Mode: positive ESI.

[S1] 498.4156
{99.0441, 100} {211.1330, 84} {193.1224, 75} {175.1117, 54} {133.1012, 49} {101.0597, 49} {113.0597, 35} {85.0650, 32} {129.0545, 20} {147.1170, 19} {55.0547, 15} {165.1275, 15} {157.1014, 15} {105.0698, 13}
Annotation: Candidate ion formulas, none certain: C29H56NO5+ (94% of fragment height). Assuming C29H56NO5+: assigned ions: 211.1330 C12H19O3+, 193.1224 C12H17O2+, 175.1117 C12H15O+, 165.1275 C11H17O+, 157.1014 C12H13+, 147.1170 C11H15+, 129.0545 C6H9O3+, 113.0597 C6H9O2+, 105.0698 C8H9+, 101.0597 C5H9O2+, 99.0441 C5H7O2+, 85.0650 C5H9O+, 55.0547 C4H7+. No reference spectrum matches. RT 5.7 min.

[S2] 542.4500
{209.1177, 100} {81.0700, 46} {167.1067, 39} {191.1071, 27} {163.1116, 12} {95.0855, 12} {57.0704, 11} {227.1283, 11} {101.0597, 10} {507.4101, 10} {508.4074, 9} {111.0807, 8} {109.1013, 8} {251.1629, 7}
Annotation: Low-mass fragments fit 109.1013 C8H13+, 95.0855 C7H11+, 81.0700 C6H9+, 57.0704 C4H9+. No formula scored well. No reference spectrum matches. RT 5.8 min.

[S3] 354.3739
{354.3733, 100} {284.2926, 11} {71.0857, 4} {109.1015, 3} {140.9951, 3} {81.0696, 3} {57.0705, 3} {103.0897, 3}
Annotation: Tentative composition C23H48NO+. RT 5.8 min.

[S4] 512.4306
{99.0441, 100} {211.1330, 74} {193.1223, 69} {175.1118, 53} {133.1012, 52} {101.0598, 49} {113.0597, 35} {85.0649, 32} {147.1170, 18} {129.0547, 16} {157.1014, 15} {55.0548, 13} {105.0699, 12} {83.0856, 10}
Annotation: Likely formula C30H54O5 ([M+NH4]+, ion C30H58NO5+). RT 5.8 min.
Peak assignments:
  m/z 211.1330 C12H19O3+
  m/z 193.1223 C12H17O2+
  m/z 175.1118 C12H15O+
  m/z 157.1014 C12H13+
  m/z 147.1170 C11H15+
  m/z 129.0547 C6H9O3+
  m/z 113.0597 C6H9O2+
  m/z 105.0699 C8H9+
  m/z 101.0598 C5H9O2+
  m/z 99.0441 C5H7O2+
  m/z 85.0649 C5H9O+
  m/z 83.0856 C6H11+
  m/z 55.0548 C4H7+

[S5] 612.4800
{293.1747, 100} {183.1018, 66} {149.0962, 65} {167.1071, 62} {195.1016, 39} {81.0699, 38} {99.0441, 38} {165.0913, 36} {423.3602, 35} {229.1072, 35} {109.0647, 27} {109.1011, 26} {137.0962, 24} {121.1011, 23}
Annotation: Tentative composition C35H66NO7+. RT 5.8 min.
Peak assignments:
  m/z 293.1747 C17H25O4+
  m/z 229.1072 C11H17O5+
  m/z 195.1016 C11H15O3+
  m/z 183.1018 C10H15O3+
  m/z 167.1071 C10H15O2+
  m/z 165.0913 C10H13O2+
  m/z 149.0962 C10H13O+
  m/z 137.0962 C9H13O+
  m/z 109.1011 C8H13+
  m/z 109.0647 C7H9O+
  m/z 99.0441 C5H7O2+
  m/z 81.0699 C6H9+

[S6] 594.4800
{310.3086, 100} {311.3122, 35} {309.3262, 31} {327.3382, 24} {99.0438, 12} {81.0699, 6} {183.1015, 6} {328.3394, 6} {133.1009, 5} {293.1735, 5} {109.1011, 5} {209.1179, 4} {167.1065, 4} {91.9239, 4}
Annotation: Low-mass fragments fit 81.0699 C6H9+. No formula scored well. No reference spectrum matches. RT 5.8 min.

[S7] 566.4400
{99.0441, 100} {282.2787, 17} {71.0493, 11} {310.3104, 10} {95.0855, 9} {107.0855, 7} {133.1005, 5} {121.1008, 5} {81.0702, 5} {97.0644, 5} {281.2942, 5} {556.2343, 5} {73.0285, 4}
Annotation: Candidate ion formulas, none certain: C33H60NO6+ (90% of fragment height). Assuming C33H60NO6+: fragment formulas: 310.3104 C20H40NO+, 282.2787 C18H36NO+, 107.0855 C8H11+, 99.0441 C5H7O2+, 97.0644 C6H9O+, 95.0855 C7H11+, 81.0702 C6H9+, 71.0493 C4H7O+. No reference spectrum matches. RT 5.8 min.

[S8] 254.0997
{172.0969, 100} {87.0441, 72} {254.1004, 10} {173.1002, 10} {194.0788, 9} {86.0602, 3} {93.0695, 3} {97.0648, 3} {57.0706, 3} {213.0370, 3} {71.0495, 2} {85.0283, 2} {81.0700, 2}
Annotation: Tentatively 2-[acetyl(2-acetyloxyethyl)amino]ethyl acetate, CC(=O)OCCN(CCOC(C)=O)C(C)=O (C10H17NO5, [M+Na]+). Class: Carboxylic acids and derivatives. RT 5.9 min.
Peak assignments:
  m/z 254.1004 C10H17NNaO5+ precursor
  m/z 194.0788 C8H13NNaO3+ (loss of C2H4O2)
  m/z 172.0969 C8H14NO3+ (loss of C2H3NaO2)
  m/z 87.0441 C4H7O2+
Candidates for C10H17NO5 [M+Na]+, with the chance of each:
  2-[acetyl(2-acetyloxyethyl)amino]ethyl acetate, CC(=O)OCCN(CCOC(C)=O)C(C)=O, p=0.64
  not listed, p=0.36

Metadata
Species: Homo sapiens
Instrument: Q Exactive
This injection: extract: ethanol-water (9:1); method: C18 reverse phase, positive ESI, Q Exactive; material: oral cavity swab; time: day 4
Keywords: SEED, untargeted metabolomics, fecal
